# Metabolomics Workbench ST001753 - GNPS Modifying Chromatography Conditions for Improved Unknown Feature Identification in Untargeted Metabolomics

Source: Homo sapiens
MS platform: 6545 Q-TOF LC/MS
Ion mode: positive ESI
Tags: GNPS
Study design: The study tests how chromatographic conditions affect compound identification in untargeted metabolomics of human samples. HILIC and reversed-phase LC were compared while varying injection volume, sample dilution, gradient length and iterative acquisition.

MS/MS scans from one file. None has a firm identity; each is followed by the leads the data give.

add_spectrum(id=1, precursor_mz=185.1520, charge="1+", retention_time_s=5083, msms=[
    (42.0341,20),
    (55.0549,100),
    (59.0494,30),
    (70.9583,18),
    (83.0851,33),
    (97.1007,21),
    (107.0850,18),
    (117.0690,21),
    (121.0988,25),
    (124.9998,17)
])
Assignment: Fragments with one fitting formula: 97.1007 C7H13+, 83.0851 C6H11+, 59.0494 C3H7O+.

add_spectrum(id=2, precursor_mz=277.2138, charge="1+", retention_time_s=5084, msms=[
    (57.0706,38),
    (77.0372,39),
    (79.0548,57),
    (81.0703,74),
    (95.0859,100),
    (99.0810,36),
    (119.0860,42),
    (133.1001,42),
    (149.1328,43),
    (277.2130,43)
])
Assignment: Fragments with one fitting formula: 99.0810 C6H11O+, 95.0859 C7H11+, 81.0703 C6H9+, 57.0706 C4H9+.

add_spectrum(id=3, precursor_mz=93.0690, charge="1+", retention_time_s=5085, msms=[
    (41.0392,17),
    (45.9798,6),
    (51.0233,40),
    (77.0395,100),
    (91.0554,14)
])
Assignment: Best ion formula, uncertain: C7H9+.
Fragment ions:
  m/z 41.0392 C3H5+ (C4H4 lost)
  m/z 51.0233 C4H3+ (C3H6 lost)
  m/z 77.0395 C6H5+ (CH4 lost)

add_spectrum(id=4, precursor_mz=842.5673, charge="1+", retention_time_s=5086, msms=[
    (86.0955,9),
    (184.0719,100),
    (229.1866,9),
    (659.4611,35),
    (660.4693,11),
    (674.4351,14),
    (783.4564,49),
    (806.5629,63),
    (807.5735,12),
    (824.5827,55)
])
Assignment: Best ion formula, uncertain: C47H82NNaO8P+.

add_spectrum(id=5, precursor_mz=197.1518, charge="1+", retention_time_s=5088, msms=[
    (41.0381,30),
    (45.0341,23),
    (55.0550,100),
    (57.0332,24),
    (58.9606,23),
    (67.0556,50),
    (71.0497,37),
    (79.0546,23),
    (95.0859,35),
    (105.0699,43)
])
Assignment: Fragments with one fitting formula: 57.0332 C3H5O+, 45.0341 C2H5O+, 41.0381 C3H5+.

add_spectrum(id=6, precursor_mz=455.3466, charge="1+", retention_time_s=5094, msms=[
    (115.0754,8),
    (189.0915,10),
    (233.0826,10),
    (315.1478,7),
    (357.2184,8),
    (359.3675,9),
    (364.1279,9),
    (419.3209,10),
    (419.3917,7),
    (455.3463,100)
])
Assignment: No confident match or formula.

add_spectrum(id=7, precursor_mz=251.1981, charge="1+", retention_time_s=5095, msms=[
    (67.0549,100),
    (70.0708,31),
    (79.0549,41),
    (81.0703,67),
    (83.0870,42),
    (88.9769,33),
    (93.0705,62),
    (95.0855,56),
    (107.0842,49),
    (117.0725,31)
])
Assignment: Formula candidates: C14H28NaO2+ (score 0.10, explains 64%).

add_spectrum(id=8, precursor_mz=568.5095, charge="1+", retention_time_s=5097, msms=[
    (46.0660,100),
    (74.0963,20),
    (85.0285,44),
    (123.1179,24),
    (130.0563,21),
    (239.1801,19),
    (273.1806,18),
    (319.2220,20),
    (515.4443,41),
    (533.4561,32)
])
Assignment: Best ion formula, uncertain: C38H66NO2+.
Fragment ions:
  m/z 85.0285 C4H5O2+
  m/z 123.1179 C9H15+
  m/z 239.1801 C18H23+

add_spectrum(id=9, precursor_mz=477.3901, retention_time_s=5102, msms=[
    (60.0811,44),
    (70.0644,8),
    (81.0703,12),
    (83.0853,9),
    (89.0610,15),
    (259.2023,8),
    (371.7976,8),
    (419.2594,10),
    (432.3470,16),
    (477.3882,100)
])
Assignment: Fragments with one fitting formula: 83.0853 C6H11+, 81.0703 C6H9+, 70.0644 C4H8N+, 60.0811 C3H10N+. Often a marker: 70.0644 (proline immonium); isomers are possible.

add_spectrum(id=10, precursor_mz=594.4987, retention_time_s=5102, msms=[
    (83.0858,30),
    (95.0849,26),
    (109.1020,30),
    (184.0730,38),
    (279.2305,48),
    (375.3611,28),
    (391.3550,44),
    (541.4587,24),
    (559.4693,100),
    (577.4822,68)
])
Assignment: Fragments with one fitting formula: 109.1020 C8H13+, 95.0849 C7H11+, 83.0858 C6H11+.

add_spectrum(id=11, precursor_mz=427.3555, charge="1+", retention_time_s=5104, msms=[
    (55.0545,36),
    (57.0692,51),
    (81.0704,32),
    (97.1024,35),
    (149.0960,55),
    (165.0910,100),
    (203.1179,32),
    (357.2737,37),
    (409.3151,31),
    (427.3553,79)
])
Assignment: Fragments with one fitting formula: 81.0704 C6H9+, 57.0692 C4H9+, 55.0545 C4H7+. Formula candidates: C24H47N2O4+ (score 0.10, explains 65%).

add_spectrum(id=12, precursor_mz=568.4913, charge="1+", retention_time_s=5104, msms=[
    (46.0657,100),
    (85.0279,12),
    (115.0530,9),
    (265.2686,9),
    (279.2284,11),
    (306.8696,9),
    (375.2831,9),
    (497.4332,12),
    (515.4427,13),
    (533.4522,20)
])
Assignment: Neutral losses: H2O + NH3 to 533.4522. Formula candidates: C34H66NO5+ (score 0.55, explains 65%). If C34H66NO5+: peaks explained: 533.4522 C34H61O4+, 515.4427 C34H59O3+, 497.4332 C34H57O2+, 115.0530 C9H7+, 85.0279 C4H5O2+.

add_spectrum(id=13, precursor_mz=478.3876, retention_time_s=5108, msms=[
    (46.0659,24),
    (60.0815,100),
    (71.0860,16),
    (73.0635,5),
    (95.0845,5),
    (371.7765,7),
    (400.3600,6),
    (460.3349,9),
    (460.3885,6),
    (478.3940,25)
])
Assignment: Fragments with one fitting formula: 71.0860 C5H11+, 60.0815 C3H10N+, 46.0659 C2H8N+. Formula candidates: C29H52NO4+ (score 0.42, explains 52%).

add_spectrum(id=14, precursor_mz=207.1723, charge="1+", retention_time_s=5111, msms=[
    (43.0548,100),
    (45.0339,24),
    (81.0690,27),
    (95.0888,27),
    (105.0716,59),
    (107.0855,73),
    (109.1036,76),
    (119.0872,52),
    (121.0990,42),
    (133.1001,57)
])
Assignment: Fragments with one fitting formula: 107.0855 C8H11+, 45.0339 C2H5O+, 43.0548 C3H7+.

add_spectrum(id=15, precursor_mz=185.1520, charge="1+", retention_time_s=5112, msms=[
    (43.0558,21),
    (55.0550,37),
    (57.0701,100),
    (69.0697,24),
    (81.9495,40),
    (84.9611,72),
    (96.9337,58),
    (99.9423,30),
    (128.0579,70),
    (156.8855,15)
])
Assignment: Fragments with one fitting formula: 69.0697 C5H9+, 57.0701 C4H9+.

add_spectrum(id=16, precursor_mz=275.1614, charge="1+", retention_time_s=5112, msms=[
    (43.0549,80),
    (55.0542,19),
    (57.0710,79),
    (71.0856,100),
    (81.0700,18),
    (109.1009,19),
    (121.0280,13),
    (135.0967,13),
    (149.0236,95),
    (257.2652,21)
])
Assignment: Fragments with one fitting formula: 109.1009 C8H13+, 81.0700 C6H9+, 71.0856 C5H11+, 57.0710 C4H9+, 55.0542 C4H7+, 43.0549 C3H7+.

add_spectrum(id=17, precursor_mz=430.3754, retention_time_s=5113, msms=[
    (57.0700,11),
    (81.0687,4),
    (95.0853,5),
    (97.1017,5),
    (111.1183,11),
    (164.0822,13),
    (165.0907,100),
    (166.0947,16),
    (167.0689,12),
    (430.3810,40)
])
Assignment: Fragments with one fitting formula: 97.1017 C7H13+, 57.0700 C4H9+.

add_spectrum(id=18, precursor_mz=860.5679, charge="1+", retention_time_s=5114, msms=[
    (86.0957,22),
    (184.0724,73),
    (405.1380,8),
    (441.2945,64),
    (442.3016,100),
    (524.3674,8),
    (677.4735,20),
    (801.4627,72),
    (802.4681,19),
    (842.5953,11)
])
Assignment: Fragments with one fitting formula: 86.0957 C5H12N+.

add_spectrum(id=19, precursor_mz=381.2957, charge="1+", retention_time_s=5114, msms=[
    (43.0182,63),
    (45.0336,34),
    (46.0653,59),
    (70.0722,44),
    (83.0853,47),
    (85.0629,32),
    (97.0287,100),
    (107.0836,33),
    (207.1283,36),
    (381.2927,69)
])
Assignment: Fragments with one fitting formula: 83.0853 C6H11+, 46.0653 C2H8N+, 45.0336 C2H5O+, 43.0182 C2H3O+.

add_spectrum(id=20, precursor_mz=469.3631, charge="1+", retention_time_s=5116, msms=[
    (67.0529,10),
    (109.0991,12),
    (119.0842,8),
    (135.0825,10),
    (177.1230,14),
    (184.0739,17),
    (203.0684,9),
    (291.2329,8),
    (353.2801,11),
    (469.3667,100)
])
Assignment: No annotation.

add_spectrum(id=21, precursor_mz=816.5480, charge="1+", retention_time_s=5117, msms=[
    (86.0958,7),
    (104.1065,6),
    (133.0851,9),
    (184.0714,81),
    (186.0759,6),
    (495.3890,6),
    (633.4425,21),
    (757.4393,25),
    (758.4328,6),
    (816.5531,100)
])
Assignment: Fragments with one fitting formula: 104.1065 C5H14NO+, 86.0958 C5H12N+.

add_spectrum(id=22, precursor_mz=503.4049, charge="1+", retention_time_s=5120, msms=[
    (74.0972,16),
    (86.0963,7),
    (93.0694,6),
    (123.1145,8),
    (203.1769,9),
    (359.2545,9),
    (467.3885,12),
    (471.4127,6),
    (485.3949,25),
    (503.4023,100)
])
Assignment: Neutral losses: H2O to 485.3949. Fragments with one fitting formula: 93.0694 C7H9+, 86.0963 C5H12N+, 74.0972 C4H12N+. Often a marker: 86.0963 (leucine or isoleucine immonium); isomers are possible.

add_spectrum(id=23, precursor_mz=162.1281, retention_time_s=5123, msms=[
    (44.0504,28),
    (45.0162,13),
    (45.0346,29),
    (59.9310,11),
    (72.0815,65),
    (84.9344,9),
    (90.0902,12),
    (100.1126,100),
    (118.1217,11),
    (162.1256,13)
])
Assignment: Formula candidates: C11H16N+ (score 0.77, explains 45%). The first would be C11H15N as [M+H]+. If C11H16N+: assigned ions: 72.0815 C4H10N+, 44.0504 C2H6N+.

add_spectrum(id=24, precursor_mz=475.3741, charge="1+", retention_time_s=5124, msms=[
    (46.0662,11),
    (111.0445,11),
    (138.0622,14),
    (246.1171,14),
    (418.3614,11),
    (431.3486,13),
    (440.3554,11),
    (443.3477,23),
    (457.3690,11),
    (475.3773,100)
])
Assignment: Neutral losses: CH4O to 443.3477. Fragments with one fitting formula: 111.0445 C6H7O2+, 46.0662 C2H8N+.

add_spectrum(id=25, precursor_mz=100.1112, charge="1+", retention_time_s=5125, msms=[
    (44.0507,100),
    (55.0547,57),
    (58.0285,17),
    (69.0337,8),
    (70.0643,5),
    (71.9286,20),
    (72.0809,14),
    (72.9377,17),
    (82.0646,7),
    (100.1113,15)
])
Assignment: C6H14N+; most likely C6H13N as [M+H]+. No structure assigned.

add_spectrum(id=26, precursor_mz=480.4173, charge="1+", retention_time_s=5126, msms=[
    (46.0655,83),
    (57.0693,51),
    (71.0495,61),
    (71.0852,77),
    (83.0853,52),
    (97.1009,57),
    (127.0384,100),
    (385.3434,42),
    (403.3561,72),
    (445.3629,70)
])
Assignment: Fragments with one fitting formula: 97.1009 C7H13+, 83.0853 C6H11+, 71.0852 C5H11+, 57.0693 C4H9+, 46.0655 C2H8N+.

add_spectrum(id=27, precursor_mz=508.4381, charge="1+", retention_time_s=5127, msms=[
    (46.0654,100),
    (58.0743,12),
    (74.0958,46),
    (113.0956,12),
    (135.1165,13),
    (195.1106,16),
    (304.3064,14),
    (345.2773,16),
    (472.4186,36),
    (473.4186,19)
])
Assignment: Neutral losses: 2 H2O to 472.4186. Fragments with one fitting formula: 135.1165 C10H15+, 74.0958 C4H12N+, 46.0654 C2H8N+.

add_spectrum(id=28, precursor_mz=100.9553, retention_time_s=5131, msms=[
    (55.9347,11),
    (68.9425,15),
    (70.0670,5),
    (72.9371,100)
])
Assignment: Likely inorganic or metal-containing ion.

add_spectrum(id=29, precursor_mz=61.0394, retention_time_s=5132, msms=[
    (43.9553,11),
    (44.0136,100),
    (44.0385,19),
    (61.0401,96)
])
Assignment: CH5N2O+; most likely CH4N2O as [M+H]+. No structure assigned.
Candidates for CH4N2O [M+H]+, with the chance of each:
  Urea, NC(N)=O (0.30)
  Formylhydrazine, NNC=O (0.08)
  imino-methyl-oxidoazanium, C[N+](=N)[O-] (0.04)
  other (0.58)
Fragment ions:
  m/z 44.0136 CH2NO+ (NH3 lost)
  m/z 61.0401 CH5N2O+ (precursor)

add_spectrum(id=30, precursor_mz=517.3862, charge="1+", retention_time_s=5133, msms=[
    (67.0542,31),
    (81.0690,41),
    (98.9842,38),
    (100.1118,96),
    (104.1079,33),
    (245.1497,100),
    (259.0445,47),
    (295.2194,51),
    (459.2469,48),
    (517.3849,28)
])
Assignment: Fragments with one fitting formula: 104.1079 C5H14NO+, 100.1118 C6H14N+, 67.0542 C5H7+. Often a marker: 104.1079 (choline); isomers are possible.
